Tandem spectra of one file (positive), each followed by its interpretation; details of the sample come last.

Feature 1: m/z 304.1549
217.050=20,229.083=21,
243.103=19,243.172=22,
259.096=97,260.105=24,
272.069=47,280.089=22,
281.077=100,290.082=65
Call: Ion formula probably C17H22NO4+. A better scan would help confirm this. Some main peaks are unassigned, so the spectrum may be mixed. Retention time: 6.2 min.

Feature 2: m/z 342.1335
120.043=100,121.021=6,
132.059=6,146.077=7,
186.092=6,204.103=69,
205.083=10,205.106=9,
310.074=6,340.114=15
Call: Ion C19H20NO5+, likely [M+H]+ of C19H19NO5; structure open. Confidence 0.83. Retention time: 6.2 min.
Peaks:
120.043 = C7H6NO+
204.103 = C12H14NO2+

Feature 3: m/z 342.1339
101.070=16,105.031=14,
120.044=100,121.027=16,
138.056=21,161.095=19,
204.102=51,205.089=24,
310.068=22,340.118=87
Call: Ion formula probably C19H20NO5+. Confidence 0.79. Retention time: 6.2 min.
Peaks:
120.044 = C7H6NO+
121.027 = C7H5O2+
161.095 = C11H13O+
204.102 = C12H14NO2+

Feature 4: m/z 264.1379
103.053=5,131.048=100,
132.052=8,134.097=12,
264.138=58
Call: Ion C18H18NO+, likely [M+H]+ of C18H17NO; structure open. Confidence 0.88. Retention time: 6.2 min.
Candidates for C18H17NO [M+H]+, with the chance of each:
N-methyl-3-phenyl-N-[(Z)-2-phenylethenyl]prop-2-enamide, CN(C=Cc1ccccc1)C(=O)C=Cc1ccccc1, p=0.49
none of these, p=0.51
Peaks:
103.053 = C8H7+
131.048 = C9H7O+
134.097 = C9H12N+
264.138 = precursor

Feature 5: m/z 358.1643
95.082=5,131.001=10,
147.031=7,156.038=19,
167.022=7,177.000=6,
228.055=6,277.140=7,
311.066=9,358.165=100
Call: Ion formula probably C20H24NO5+. A better scan would help confirm this. Retention time: 6.2 min.

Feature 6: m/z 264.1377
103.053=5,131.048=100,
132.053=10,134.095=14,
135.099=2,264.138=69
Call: Ion C18H18NO+, likely [M+H]+ of C18H17NO; structure open. Confidence 0.88. Retention time: 6.3 min.
Candidates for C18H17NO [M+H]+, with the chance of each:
N-methyl-3-phenyl-N-[(Z)-2-phenylethenyl]prop-2-enamide, CN(C=Cc1ccccc1)C(=O)C=Cc1ccccc1, p=0.49
none of these, p=0.51
Peaks:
103.053 = C8H7+
131.048 = C9H7O+
134.095 = C9H12N+
264.138 = precursor

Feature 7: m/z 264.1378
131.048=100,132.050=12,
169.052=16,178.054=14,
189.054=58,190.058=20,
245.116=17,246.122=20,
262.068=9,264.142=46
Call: Ion formula probably C18H18NO+. Retention time: 6.3 min.

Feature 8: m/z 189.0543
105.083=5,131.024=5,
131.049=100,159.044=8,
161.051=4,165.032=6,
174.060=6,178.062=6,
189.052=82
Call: Ion formula C11H9O3+; adduct and structure open. A better scan would help confirm this. Confidence 0.98. Retention time: 6.3 min.
Candidates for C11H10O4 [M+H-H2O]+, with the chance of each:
8-(hydroxymethyl)-7-methoxy-2H-chromen-2-one, COc1ccc2ccc(=O)oc2c1CO, p=0.10
none of these, p=0.90
Peaks:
131.049 = C9H7O+ loss of C2H2O2
159.044 = C10H7O2+ loss of CH2O
189.052 = precursor

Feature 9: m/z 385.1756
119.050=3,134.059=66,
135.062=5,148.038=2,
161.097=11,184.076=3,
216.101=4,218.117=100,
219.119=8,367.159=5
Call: Ion C21H25N2O5+, likely [M+H]+ of C21H24N2O5; structure open. Confidence 0.86. Retention time: 6.3 min.
Peaks:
134.059 = C8H8NO+
161.097 = C11H13O+
216.101 = C13H14NO2+
218.117 = C13H16NO2+

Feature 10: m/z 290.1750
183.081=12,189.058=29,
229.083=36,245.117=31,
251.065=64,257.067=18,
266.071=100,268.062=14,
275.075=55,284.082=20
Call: Ion formula probably C17H24NO3+. Some main peaks are unassigned, so the spectrum may be mixed. Retention time: 6.4 min.

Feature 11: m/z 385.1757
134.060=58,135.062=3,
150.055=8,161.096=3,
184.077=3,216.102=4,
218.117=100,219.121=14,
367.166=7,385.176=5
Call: Ion C21H25N2O5+, likely [M+H]+ of C21H24N2O5; structure open. Confidence 0.87. Retention time: 6.4 min.
Peaks:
134.060 = C8H8NO+
150.055 = C8H8NO2+
218.117 = C13H16NO2+
367.166 = C21H23N2O4+ loss of H2O
385.176 = precursor

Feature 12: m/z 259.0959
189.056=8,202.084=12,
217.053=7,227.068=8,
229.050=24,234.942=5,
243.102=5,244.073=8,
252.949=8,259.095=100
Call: Ion formula C15H15O4+; adduct and structure open. Retention time: 6.4 min.

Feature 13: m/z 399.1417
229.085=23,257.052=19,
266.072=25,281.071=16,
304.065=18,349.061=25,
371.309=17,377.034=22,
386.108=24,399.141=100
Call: Ion formula C20H24NaO7+; adduct and structure open. A better scan would help confirm this. Some main peaks are unassigned, so the spectrum may be mixed. Retention time: 6.4 min.

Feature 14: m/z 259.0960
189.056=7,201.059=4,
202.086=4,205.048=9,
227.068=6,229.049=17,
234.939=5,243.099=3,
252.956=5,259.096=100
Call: Ion formula C15H15O4+; adduct and structure open. Retention time: 6.4 min.

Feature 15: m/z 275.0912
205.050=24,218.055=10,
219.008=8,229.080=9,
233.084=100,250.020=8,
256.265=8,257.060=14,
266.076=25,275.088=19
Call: Ion formula probably C15H15O5+. Some main peaks are unassigned, so the spectrum may be mixed. Retention time: 6.5 min.

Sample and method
Source: Citrus sinensis
MS platform: maXis 4G
Preparation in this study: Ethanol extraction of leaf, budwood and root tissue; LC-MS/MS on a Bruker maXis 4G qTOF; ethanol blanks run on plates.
Sample: disease rating: 4.5; strain: Ruby Red scion; setting: orchard grove; material: Roots; health: Sick; genotype: rootstock 897 (Cleo x Flying Dragon Trifoliate); extract: ethanol
Data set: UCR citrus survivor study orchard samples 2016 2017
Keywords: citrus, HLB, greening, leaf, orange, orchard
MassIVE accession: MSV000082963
